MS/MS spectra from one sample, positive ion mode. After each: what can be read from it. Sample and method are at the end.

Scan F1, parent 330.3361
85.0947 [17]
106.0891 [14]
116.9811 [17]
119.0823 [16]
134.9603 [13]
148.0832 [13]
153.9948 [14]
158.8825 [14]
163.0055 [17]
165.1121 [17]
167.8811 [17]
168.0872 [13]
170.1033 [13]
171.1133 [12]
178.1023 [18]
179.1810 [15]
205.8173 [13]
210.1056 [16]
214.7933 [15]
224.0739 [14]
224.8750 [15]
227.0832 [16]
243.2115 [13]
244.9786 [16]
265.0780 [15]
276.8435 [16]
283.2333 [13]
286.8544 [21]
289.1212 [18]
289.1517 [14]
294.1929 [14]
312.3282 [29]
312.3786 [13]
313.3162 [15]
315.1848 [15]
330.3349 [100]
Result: Best ion formula, uncertain: C20H44NO2+. A better scan would help confirm this. Some main peaks are unassigned, so the spectrum may be mixed. Observed at 378 s.

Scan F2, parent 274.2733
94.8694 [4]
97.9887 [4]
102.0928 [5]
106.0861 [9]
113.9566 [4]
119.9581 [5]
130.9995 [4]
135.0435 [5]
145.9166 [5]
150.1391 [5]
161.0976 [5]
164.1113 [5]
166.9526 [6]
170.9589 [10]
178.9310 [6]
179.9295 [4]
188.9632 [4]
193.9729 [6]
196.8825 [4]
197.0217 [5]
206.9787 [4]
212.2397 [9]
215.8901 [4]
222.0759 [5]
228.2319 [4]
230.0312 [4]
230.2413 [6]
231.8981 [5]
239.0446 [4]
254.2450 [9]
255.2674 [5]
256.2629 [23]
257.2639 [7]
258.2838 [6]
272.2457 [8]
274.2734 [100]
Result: Best ion formula, uncertain: C16H36NO2+. Observed at 599 s.

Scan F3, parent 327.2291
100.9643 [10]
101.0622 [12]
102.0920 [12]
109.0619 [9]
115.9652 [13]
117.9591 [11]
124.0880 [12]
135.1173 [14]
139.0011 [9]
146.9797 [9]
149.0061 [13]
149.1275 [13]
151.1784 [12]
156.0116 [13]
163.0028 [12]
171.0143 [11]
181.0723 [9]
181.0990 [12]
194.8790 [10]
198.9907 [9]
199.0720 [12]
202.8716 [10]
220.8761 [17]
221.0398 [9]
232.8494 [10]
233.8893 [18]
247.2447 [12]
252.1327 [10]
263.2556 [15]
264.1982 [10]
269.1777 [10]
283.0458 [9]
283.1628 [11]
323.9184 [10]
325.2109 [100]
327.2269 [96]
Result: Best ion formula, uncertain: C20H32NaO2+. Another ion of the same compound would help confirm this. Observed at 153 s.

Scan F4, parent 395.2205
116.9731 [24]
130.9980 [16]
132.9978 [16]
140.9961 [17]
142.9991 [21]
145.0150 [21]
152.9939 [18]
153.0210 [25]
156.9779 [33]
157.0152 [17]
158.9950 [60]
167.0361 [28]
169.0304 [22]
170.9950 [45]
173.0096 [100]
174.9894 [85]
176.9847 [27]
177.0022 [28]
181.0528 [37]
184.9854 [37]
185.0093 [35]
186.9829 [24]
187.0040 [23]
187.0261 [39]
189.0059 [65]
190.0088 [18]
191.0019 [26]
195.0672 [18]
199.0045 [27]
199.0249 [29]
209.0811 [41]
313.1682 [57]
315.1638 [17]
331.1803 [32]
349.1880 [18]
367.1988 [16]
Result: Reads as metal adduct ion. A better scan would help confirm this. Estimated probability 0.59. Observed at 189 s.

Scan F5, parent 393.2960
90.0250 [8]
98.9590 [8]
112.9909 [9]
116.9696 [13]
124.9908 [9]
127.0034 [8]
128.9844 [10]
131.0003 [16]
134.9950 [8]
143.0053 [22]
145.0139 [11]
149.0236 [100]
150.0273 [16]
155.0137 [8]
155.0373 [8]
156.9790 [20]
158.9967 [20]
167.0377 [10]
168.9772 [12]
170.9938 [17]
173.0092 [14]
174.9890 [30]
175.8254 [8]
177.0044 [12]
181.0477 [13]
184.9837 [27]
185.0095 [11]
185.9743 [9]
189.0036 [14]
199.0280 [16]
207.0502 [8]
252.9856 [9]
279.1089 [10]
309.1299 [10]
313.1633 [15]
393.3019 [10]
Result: Best ion formula, uncertain: C22H42NaO4+. A better scan would help confirm this. Some main peaks are unassigned, so the spectrum may be mixed. Observed at 426 s.

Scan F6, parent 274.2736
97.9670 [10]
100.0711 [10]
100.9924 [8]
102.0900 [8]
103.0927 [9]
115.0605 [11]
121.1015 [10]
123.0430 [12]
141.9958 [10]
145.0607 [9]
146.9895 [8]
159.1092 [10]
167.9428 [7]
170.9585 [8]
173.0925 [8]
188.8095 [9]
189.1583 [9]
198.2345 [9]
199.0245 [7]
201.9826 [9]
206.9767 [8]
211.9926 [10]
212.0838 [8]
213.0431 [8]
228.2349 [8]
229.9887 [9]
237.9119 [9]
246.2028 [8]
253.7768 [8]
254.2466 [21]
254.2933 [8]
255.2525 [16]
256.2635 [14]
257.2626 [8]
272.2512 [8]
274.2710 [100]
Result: Best ion formula, uncertain: C16H36NO2+. Observed at 121 s.

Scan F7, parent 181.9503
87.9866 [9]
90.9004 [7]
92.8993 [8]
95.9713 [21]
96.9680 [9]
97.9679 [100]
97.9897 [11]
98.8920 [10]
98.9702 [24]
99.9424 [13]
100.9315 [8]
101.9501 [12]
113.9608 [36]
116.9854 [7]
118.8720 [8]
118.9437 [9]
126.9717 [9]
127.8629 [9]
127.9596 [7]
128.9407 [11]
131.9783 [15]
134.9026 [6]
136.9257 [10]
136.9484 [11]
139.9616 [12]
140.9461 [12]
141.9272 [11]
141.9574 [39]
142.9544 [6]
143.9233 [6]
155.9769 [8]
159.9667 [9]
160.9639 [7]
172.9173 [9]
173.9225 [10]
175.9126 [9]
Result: Reads as inorganic or metal-containing ion. A better scan would help confirm this. Estimated probability 0.78. Observed at 264 s.

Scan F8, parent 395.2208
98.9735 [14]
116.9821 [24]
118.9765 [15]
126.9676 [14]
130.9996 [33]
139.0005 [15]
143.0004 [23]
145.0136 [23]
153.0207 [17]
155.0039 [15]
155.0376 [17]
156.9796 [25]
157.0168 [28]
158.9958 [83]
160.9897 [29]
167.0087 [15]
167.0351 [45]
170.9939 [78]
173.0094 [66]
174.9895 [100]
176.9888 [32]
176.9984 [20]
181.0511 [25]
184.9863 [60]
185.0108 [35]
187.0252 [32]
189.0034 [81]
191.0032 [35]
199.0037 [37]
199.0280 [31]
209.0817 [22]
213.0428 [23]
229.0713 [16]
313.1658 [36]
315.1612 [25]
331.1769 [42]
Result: Reads as metal adduct ion. A better scan would help confirm this. Estimated probability 0.58. Observed at 429 s.

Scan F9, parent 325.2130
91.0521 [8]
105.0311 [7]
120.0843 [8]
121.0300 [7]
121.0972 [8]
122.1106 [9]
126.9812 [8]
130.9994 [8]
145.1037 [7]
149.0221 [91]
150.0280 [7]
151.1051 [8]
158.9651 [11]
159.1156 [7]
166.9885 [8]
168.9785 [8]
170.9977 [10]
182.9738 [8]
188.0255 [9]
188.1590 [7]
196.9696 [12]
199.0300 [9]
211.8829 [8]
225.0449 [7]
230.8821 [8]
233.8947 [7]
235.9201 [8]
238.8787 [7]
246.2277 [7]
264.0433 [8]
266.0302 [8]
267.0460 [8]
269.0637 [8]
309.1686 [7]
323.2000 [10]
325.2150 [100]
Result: Composition C20H30NaO2+; not identified further. Another ion of the same compound would help confirm this. Some main peaks are unassigned, so the spectrum may be mixed. Observed at 155 s.

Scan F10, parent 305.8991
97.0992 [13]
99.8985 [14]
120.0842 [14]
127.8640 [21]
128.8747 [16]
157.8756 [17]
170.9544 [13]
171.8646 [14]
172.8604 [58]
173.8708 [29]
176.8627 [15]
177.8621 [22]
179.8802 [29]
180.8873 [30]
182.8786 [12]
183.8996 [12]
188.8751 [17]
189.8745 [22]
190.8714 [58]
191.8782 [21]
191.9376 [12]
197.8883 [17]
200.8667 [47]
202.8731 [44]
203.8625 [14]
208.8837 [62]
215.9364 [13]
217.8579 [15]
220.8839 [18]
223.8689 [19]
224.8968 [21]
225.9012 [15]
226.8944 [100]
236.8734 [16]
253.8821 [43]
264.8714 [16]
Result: Candidate ion formulas, none certain: C7H5BrN3O2S2+, score 0.10. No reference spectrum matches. Observed at 249 s.

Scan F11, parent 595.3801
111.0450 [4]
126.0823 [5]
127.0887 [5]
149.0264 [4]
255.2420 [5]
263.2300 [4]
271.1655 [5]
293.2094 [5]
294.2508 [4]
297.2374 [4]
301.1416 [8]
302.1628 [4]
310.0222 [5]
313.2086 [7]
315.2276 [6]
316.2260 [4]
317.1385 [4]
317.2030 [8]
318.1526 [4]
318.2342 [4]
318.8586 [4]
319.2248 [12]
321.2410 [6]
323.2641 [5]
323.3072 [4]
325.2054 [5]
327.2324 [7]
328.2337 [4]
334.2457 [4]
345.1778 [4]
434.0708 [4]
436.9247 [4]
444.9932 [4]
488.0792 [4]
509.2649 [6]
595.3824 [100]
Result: Composition C31H56NaO9+; not identified further. Another ion of the same compound would help confirm this. Observed at 157 s.

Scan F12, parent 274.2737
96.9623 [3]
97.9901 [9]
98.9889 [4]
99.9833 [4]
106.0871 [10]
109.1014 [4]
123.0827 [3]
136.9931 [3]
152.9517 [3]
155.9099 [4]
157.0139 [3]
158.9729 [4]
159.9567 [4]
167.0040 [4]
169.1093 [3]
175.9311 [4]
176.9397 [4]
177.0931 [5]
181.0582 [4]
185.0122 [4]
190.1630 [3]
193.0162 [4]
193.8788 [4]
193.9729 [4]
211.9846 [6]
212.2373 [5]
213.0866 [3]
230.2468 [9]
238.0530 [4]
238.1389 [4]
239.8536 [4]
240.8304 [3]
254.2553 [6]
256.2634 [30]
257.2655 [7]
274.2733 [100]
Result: Best ion formula, uncertain: C16H36NO2+. Observed at 357 s.

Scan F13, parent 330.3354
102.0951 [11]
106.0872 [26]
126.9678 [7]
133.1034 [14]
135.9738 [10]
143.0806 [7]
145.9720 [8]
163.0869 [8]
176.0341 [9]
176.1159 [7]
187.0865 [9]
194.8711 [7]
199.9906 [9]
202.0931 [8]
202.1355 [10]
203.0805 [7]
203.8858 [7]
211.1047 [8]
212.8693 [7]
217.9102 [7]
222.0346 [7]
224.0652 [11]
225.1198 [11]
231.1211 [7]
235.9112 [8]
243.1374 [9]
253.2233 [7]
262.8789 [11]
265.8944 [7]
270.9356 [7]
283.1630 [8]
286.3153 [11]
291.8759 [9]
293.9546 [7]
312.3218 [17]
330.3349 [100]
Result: Best ion formula, uncertain: C20H44NO2+. Observed at 137 s.

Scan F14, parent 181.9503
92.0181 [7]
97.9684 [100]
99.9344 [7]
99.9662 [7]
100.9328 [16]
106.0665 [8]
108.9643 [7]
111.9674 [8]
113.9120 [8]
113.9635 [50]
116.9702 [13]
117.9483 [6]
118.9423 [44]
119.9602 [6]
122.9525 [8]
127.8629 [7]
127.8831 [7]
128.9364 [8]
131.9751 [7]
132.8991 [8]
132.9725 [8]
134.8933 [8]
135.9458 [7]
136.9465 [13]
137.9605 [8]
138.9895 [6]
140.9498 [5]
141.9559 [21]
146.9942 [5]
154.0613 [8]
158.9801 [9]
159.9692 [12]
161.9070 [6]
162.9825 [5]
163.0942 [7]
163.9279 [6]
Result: Reads as inorganic or metal-containing ion. A better scan would help confirm this. Estimated probability 0.78. Observed at 500 s.

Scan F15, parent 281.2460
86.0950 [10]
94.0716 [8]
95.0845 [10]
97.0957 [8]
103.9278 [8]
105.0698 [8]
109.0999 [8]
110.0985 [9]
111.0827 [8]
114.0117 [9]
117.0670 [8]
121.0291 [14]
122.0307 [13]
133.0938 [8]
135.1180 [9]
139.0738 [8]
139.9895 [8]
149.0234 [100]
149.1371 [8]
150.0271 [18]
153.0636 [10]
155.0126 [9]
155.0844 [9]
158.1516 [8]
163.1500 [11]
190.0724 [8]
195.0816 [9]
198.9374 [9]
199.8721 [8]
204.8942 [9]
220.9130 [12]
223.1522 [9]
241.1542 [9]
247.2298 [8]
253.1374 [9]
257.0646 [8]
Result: Fragments with one fitting formula: 163.1500 C12H19+, 135.1180 C10H15+. Formula: undetermined. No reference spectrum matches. Observed at 403 s.

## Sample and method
Organism: Homo sapiens
MS platform: maXis
Study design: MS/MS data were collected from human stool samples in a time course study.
Method: maXis instrument, MS/MS
Material: stool
Title: Human Stool Study from Human Stool
Repository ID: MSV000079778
